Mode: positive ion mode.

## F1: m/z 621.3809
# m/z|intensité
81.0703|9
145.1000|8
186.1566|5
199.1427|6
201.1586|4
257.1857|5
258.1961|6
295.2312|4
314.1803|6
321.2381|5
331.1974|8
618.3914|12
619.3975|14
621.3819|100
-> By mass alone: 145.1000 C11H13+, 81.0703 C6H9+. Observed at 4.1 min.

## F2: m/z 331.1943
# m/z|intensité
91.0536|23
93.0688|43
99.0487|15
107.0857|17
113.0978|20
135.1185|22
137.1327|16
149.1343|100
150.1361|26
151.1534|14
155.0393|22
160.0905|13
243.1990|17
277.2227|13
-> By mass alone: 107.0857 C8H11+, 93.0688 C7H9+, 91.0536 C7H7+. Observed at 4.1 min.

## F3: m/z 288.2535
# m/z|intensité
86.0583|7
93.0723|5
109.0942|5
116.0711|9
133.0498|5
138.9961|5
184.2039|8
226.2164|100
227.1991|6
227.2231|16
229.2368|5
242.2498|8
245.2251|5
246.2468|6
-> Likely Lauryl diethanolamide, CCCCCCCCCCCC(=O)N(CCO)CCO or a close isomer (C16H33NO3, [M+H]+). A better scan would help confirm this. (p = 0.73). Observed at 4.1 min.
Peak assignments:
- 227.1991 = C14H27O2+ (loss of C2H7NO)
- 226.2164 = C14H28NO+ (loss of C2H6O2)
- 184.2039 = C12H26N+
Candidates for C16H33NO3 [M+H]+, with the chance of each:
- Lauryl diethanolamide, CCCCCCCCCCCC(=O)N(CCO)CCO 0.11
- other 0.89

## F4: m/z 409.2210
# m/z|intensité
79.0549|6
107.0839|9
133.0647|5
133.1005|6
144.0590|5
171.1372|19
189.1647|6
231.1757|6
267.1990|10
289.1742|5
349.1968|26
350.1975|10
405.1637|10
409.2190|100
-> Best ion formula, uncertain: C20H34NaO7+. A better scan would help confirm this. Observed at 4.1 min.

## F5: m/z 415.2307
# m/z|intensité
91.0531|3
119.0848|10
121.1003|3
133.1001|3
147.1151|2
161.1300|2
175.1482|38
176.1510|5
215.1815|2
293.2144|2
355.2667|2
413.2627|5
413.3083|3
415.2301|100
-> Best ion formula, uncertain: C21H35O8+. A better scan would help confirm this. Observed at 4.2 min.

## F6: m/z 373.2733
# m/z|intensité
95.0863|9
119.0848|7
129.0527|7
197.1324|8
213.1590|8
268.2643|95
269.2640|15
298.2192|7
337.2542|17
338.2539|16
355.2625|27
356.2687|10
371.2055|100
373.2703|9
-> Best ion formula, uncertain: C24H37O3+. Much of the strong signal is not assigned to this ion. Observed at 4.2 min.

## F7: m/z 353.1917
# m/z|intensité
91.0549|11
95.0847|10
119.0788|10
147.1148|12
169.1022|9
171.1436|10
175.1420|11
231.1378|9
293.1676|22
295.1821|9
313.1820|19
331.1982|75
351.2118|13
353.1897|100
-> Precursor loses C2H4O2 to 293.1676. By mass alone: 95.0847 C7H11+. Observed at 4.2 min.

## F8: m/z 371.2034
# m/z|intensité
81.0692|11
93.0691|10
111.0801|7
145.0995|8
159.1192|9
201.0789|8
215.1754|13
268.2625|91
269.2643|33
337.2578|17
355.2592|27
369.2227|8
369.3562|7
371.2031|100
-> By mass alone: 145.0995 C11H13+, 111.0801 C7H11O+, 93.0691 C7H9+, 81.0692 C6H9+. Observed at 4.2 min.

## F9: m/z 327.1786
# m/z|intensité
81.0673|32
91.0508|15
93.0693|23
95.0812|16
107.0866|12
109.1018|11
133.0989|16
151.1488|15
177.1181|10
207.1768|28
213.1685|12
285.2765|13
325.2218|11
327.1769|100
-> By mass alone: 93.0693 C7H9+. Observed at 4.2 min.

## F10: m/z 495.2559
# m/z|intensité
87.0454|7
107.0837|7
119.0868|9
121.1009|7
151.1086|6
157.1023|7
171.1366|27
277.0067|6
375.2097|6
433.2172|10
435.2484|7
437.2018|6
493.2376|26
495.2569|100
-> Best ion formula, uncertain: C24H40NaO9+. A better scan would help confirm this. Observed at 4.2 min.

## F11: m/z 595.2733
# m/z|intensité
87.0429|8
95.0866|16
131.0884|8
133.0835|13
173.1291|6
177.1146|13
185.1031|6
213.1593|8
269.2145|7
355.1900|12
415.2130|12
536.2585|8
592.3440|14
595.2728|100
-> Best ion formula, uncertain: C28H44NaO12+. A better scan would help confirm this. Observed at 4.3 min.

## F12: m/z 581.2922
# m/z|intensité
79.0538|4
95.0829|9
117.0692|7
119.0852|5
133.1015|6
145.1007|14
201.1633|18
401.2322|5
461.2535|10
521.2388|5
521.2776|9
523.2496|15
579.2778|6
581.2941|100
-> By mass alone: 145.1007 C11H13+, 119.0852 C9H11+, 117.0692 C9H9+, 79.0538 C6H7+. Observed at 4.3 min.

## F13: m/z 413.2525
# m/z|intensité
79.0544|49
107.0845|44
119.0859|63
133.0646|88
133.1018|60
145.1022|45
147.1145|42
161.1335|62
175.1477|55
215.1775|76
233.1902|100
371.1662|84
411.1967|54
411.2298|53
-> Best ion formula, uncertain: C22H37O7+. Observed at 4.3 min.

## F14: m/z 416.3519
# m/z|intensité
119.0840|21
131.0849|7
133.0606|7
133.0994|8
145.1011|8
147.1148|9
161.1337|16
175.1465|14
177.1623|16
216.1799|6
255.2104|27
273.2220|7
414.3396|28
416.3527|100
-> Ion formula C27H46NO2+; adduct and structure open. Observed at 4.3 min.

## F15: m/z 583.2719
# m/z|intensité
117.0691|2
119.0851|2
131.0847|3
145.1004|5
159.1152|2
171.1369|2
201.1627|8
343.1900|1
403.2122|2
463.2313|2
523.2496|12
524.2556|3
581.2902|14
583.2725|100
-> Precursor loses C2H4O2 to 523.2496. By mass alone: 159.1152 C12H15+, 145.1004 C11H13+, 131.0847 C10H11+, 119.0851 C9H11+, 117.0691 C9H9+. Observed at 4.3 min.

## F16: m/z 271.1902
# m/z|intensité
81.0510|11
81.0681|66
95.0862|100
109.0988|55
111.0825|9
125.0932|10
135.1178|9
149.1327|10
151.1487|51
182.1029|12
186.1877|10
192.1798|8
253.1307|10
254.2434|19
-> Ion formula C15H27O4+; adduct and structure open. A better scan would help confirm this. Much of the strong signal is not assigned to this ion. Observed at 4.3 min.

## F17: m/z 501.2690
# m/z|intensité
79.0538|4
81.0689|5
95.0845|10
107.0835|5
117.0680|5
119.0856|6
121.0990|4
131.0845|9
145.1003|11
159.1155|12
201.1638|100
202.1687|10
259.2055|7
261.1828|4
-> C25H41O10+; most likely C25H40O10 as [M+H]+. No structure assigned. (p = 0.80). Observed at 4.3 min.
Peak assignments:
- 261.1828 = C17H25O2+
- 259.2055 = C18H27O+
- 201.1638 = C15H21+
- 159.1155 = C12H15+
- 145.1003 = C11H13+
- 131.0845 = C10H11+
- 119.0856 = C9H11+
- 95.0845 = C7H11+
- 81.0689 = C6H9+
- 79.0538 = C6H7+

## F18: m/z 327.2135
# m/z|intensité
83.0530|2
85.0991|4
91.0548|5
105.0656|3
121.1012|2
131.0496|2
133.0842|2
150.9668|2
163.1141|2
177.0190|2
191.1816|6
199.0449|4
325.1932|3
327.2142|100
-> Ion formula C16H32NaO5+; adduct and structure open. This ion alone may not settle the call. Observed at 4.4 min.

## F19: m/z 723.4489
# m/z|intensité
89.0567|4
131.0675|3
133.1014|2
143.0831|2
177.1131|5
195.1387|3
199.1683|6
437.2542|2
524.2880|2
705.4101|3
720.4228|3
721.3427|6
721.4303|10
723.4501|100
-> Ion formula C34H68NaO14+; adduct and structure open. This ion alone may not settle the call. Observed at 4.5 min.

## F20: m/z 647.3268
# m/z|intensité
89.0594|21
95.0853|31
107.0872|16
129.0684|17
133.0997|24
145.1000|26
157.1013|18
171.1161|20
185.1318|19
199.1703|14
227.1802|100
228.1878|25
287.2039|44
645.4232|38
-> Best ion formula, uncertain: C31H51O14+. This ion alone may not settle the call. Observed at 4.5 min.

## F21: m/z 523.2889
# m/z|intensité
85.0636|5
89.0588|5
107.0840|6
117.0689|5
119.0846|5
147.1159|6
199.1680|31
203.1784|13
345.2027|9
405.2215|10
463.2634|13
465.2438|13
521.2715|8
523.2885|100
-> Precursor loses C2H4O2 to 463.2634. By mass alone: 147.1159 C11H15+, 119.0846 C9H11+, 117.0689 C9H9+, 107.0840 C8H11+, 89.0588 C4H9O2+. Formula candidates: C26H44NaO9+ (84% of fragment height). Observed at 4.5 min.

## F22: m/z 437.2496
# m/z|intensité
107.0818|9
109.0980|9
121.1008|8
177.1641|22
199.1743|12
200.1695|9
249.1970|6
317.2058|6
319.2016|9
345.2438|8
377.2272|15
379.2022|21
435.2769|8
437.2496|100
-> Best ion formula, uncertain: C22H38NaO7+. A better scan would help confirm this. Observed at 4.5 min.

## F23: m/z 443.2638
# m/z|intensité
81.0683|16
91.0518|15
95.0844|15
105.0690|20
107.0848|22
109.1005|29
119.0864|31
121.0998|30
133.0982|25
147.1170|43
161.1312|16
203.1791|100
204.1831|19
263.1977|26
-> Ion formula C23H39O8+; adduct and structure open. A better scan would help confirm this. Observed at 4.6 min.

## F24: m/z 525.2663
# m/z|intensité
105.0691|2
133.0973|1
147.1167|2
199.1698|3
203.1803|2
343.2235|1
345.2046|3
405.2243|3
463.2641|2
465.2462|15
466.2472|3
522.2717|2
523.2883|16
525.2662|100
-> Best ion formula, uncertain: C25H42NaO10+. This ion alone may not settle the call. Observed at 4.6 min.

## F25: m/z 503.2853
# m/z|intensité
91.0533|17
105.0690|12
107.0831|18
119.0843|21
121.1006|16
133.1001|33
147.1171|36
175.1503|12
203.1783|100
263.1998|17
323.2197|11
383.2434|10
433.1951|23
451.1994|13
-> Best ion formula, uncertain: C25H43O10+. This ion alone may not settle the call. (p = 0.62). Observed at 4.6 min.
Peak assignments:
- 323.2197 = C19H31O4+
- 263.1998 = C17H27O2+
- 203.1783 = C15H23+
- 133.1001 = C10H13+
- 121.1006 = C9H13+
- 119.0843 = C9H11+
- 105.0690 = C8H9+
- 91.0533 = C7H7+

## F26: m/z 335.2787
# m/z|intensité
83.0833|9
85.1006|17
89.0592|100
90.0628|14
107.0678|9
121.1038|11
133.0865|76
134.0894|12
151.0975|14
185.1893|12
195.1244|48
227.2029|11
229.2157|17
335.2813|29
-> Best ion formula, uncertain: C18H39O5+. A better scan would help confirm this. Observed at 4.7 min.

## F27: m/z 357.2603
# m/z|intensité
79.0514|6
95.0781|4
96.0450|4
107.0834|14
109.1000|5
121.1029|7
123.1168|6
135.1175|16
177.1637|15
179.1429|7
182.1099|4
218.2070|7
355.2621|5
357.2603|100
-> Ion formula C18H38NaO5+; adduct and structure open. This ion alone may not settle the call. Observed at 4.7 min.

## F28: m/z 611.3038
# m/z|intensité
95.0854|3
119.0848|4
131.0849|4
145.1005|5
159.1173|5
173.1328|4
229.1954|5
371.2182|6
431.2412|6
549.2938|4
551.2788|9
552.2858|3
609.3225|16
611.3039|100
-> Precursor loses C2H4O2 to 551.2788. By mass alone: 145.1005 C11H13+, 131.0849 C10H11+, 119.0848 C9H11+, 95.0854 C7H11+. Observed at 4.7 min.

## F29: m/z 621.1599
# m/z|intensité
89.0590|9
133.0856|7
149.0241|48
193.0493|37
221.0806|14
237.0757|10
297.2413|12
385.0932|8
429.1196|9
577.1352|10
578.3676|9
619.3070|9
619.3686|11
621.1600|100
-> C32H29O13+; most likely C32H28O13 as [M+H]+. No structure assigned. Observed at 4.8 min.

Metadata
Species: Homo sapiens
MS platform: maXis
Method: maXis QTOF LC-MS
Title: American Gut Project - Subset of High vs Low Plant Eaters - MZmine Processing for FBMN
